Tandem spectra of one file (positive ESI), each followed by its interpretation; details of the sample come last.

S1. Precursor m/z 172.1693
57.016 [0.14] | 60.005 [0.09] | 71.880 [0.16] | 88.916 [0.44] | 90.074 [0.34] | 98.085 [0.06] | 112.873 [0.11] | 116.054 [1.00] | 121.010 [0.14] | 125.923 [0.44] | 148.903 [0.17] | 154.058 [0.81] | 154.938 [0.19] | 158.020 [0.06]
Tentative composition C10H22NO+. Some main peaks are unassigned, so the spectrum may be mixed. It comes off at 32.4 min. Energy setting: 35.

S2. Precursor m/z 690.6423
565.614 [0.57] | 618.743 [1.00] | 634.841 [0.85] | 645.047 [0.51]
Reads as inorganic or metal-containing ion. The spectrum may be mixed. It comes off at 32.7 min. Energy setting: 35.

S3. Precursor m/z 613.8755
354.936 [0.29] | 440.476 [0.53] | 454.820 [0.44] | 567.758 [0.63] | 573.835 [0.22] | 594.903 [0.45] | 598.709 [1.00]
Reads as inorganic or metal-containing ion. The spectrum may be mixed. It comes off at 32.9 min. Energy setting: 35.

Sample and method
Acquired on: LTQ-FT (Thermo Fisher Scientific)
Sample metadata: a blank or control run
Data set: LC-MS analysis of parsley
Repository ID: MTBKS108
